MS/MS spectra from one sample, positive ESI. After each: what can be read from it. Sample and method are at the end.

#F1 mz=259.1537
55.0546 90 C4H7+
57.0339 96 C3H5O+
67.0545 75 C5H7+
79.0544 65 C6H7+
83.0855 237 C6H11+
97.1011 697 C7H13+
107.0854 224 C8H11+
125.0959 999 C8H13O+
135.0803 253 C9H11O+
153.0912 100 C9H13O2+
171.1014 93 C9H15O3+
189.1117 336 C9H17O4+
203.1278 346 C10H19O4+
259.1546 295 C13H23O5+ (precursor)
Call: Likely formula C13H22O5 ([M+H]+, ion C13H23O5+). Retention time: 229 s.
Structure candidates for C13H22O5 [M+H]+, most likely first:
  0.05 COC(=O)CCCCCCCC(=O)OCC1CO1 (in silico)
  0.04 9-[(3-methyloxiran-2-yl)methoxy]-9-oxononanoic acid, CC1OC1COC(=O)CCCCCCCC(=O)O
  0.03 10-(oxiran-2-ylmethoxy)-10-oxodecanoic acid, O=C(O)CCCCCCCCC(=O)OCC1CO1
  0.88 not listed

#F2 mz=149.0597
79.0545 56 C6H7+
89.9400 36
93.0700 106 C7H9+
107.0491 31
107.0854 28
107.9504 27
121.0285 999 C7H5O2+
121.0650 21
122.0189 75
122.0322 25
125.9612 58
130.9664 91
132.0036 22
149.0600 226 C9H9O2+ (precursor)
Call: Tentative composition C9H9O2+. A better scan would help confirm this. Retention time: 232 s.
Structure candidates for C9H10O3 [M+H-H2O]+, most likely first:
  0.13 4-ethoxybenzoic acid, CCOc1ccc(C(=O)O)cc1
  0.07 Ethyl salicylate, CCOC(=O)c1ccccc1O
  0.80 not listed

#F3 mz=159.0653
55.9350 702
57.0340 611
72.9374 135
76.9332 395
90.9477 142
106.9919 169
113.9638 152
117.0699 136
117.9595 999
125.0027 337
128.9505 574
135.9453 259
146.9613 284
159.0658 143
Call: Tentative composition C7H11O4+. A better scan would help confirm this. Some main peaks are unassigned, so the spectrum may be mixed. Retention time: 236 s.

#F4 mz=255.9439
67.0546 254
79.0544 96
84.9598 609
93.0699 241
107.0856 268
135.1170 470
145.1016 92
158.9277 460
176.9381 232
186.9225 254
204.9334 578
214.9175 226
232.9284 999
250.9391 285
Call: Likely inorganic or metal-containing ion. Retention time: 237 s.

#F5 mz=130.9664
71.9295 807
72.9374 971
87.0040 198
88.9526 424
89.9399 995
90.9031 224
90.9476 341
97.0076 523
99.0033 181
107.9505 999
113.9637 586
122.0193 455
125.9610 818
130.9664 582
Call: Likely iron adduct ion: FeC2H5NO2+. Retention time: 237 s.

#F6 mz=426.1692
250.1443 60 C14H20NO3+
280.0693 33
280.0999 999 C14H18NO3S+
281.1030 92
282.1165 127 C14H20NO3S+
408.1576 106 C19H26N3O5S+
409.1433 25
Call: Tentative composition C19H28N3O6S+. Retention time: 239 s.
Structure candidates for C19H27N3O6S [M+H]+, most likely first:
  0.18 NC(CCC(=O)NC(CSCCCc1ccccc1)C(=O)NCC(=O)O)C(=O)O
  0.82 not listed

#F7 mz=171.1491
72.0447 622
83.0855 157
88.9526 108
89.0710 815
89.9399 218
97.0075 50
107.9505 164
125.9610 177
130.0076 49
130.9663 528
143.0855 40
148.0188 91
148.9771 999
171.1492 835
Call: Tentative composition C9H19N2O+. Retention time: 240 s.

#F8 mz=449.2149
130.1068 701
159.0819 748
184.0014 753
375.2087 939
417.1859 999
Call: Tentative composition C22H34NaO8+. A better scan would help confirm this. Retention time: 251 s.

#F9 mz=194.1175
58.0656 164 C3H8N+
81.0339 12
81.0700 25 C6H9+
107.0491 35 C7H7O+
135.0440 605 C8H7O2+
136.0475 13
194.1175 999 C11H16NO2+ (precursor)
Call: [M]+ of C11H16NO2; best candidate, uncertain: (4-carboxyphenyl)methyl-trimethylazanium, C[N+](C)(C)Cc1ccc(C(=O)O)cc1. Retention time: 251 s.
Structure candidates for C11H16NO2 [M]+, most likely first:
  0.57 (4-carboxyphenyl)methyl-trimethylazanium, C[N+](C)(C)Cc1ccc(C(=O)O)cc1
  0.06 (3-carboxyphenyl)methyl-trimethylazanium, C[N+](C)(C)Cc1cccc(C(=O)O)c1
  0.37 not listed

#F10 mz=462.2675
95.0854 92 C7H11+
107.0855 141 C8H11+
126.0219 999 C2H8NO3S+
199.1488 180 C15H19+
208.0626 143
209.1321 391 C16H17+
213.1636 121 C16H21+
227.1425 283 C16H19O+
227.1790 165 C17H23+
319.2421 501 C24H31+
337.2537 656 C24H33O+
358.0462 85
418.6843 96
462.2686 537 C26H40NO4S+ (precursor)
Call: Tentative composition C26H40NO4S+. Retention time: 252 s.

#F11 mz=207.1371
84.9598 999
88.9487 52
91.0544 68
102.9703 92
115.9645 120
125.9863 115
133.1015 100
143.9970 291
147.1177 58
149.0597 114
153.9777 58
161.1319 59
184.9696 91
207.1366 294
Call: Tentative composition C13H19O2+. A better scan would help confirm this. Some main peaks are unassigned, so the spectrum may be mixed. Retention time: 253 s.

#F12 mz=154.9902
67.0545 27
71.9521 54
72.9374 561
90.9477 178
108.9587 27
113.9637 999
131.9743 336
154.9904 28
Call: Likely inorganic or metal-containing ion. Retention time: 255 s.

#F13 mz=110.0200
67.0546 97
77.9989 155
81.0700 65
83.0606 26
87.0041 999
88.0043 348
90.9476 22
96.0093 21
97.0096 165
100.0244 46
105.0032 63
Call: Likely magnesium adduct ion: MgC2H4N3O+. Retention time: 257 s.

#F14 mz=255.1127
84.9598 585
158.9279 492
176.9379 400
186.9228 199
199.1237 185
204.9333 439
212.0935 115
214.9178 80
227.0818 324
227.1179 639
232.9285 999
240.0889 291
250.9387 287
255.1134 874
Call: Ion formula C15H15N2O2+; adduct and structure open. A better scan would help confirm this. Some main peaks are unassigned, so the spectrum may be mixed. Retention time: 259 s.

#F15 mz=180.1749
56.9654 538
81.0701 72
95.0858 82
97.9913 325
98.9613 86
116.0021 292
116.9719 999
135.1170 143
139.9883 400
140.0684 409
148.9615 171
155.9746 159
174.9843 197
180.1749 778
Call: Tentative composition C12H22N+. Possibly formed in the source. Some main peaks are unassigned, so the spectrum may be mixed. Retention time: 259 s.

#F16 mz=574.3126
57.0211 25
86.0966 224 C5H12N+
104.1071 999 C5H14NO+
184.0741 55
295.1937 36
391.2439 126
417.2467 38
507.3098 33
515.2370 223 C23H41NaO9P+
539.4139 35
Call: A weak lead: LPC 18:2;O2, C26H50NO9P, [M+Na]+. Retention time: 260 s.

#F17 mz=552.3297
60.0813 32
86.0967 211 C5H12N+
104.1070 703 C5H14NO+
124.9998 29
184.0734 999 C5H15NO4P+
534.3192 45 C26H49NO8P+
552.3278 42 C26H51NO9P+ (precursor)
Call: A weak lead: LPC 18:2;O2, C26H50NO9P, [M+H]+. Retention time: 261 s.

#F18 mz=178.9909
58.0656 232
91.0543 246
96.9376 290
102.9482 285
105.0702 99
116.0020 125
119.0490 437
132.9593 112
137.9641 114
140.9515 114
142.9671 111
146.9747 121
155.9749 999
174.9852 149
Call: Likely inorganic or metal-containing ion. Retention time: 261 s.

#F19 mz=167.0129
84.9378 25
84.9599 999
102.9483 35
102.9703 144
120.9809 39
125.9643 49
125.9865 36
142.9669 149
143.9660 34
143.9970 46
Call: Likely inorganic or metal-containing ion. Retention time: 261 s.

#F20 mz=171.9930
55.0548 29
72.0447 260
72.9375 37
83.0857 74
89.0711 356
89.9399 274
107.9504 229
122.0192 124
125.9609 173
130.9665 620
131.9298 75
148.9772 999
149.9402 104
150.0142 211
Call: Likely inorganic or metal-containing ion. Retention time: 262 s.

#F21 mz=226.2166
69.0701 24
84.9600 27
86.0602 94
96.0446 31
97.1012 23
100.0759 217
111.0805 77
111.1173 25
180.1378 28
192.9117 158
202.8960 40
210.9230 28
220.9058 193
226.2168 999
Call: Ion formula C14H28NO+; adduct and structure open. A better scan would help confirm this. Retention time: 264 s.

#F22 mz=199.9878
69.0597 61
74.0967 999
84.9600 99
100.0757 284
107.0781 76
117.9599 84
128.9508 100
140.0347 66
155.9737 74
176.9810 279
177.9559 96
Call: Likely inorganic or metal-containing ion. A better scan would help confirm this. Retention time: 264 s.

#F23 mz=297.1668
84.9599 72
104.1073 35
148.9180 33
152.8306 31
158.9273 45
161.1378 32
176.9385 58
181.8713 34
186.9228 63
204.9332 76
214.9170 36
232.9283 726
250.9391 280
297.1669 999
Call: Likely inorganic or metal-containing ion. Retention time: 267 s.

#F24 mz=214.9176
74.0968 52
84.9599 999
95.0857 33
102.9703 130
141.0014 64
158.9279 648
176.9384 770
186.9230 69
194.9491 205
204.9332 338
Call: Likely inorganic or metal-containing ion. Retention time: 267 s.

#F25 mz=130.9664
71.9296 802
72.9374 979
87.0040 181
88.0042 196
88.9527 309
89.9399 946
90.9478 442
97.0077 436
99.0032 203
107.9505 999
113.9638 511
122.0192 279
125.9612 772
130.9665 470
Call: Likely inorganic or metal-containing ion. Retention time: 268 s.

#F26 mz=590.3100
60.0812 67 C3H10N+
63.9951 44
70.0075 43
71.0086 45
86.0965 279 C5H12N+
95.0496 42 C6H7O+
104.1070 999 C5H14NO+
183.9708 48
184.0735 904 C5H15NO4P+
265.7818 46
299.1265 59 C11H24O7P+
341.1924 55
Call: Tentative composition C28H49NO10P+. Retention time: 270 s.

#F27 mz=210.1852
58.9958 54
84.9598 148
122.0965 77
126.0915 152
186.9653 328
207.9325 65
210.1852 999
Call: Ion formula C13H24NO+; adduct and structure open. A better scan would help confirm this. Retention time: 270 s.

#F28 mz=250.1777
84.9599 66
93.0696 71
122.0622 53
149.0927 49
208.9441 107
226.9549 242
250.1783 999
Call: Likely inorganic or metal-containing ion. A better scan would help confirm this. Retention time: 277 s.

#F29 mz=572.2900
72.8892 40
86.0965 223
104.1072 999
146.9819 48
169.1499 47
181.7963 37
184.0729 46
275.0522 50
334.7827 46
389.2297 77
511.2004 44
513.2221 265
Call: Low-mass fragments fit 104.1072 C5H14NO+, 86.0965 C5H12N+. Often a marker: 104.1072 (choline); isomers are possible. No formula scored well. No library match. Retention time: 277 s.

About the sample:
Organism or sample type: Mus musculus
Instrument: Q Exactive
Study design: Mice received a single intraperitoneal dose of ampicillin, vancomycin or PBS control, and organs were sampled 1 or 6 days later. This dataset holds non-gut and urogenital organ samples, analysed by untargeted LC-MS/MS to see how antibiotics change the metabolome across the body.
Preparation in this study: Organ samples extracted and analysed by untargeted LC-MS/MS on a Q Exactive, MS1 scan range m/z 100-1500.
Material: heart
Sex: female
Dataset: ABX 3D Mouse Plates 22-28
Accession: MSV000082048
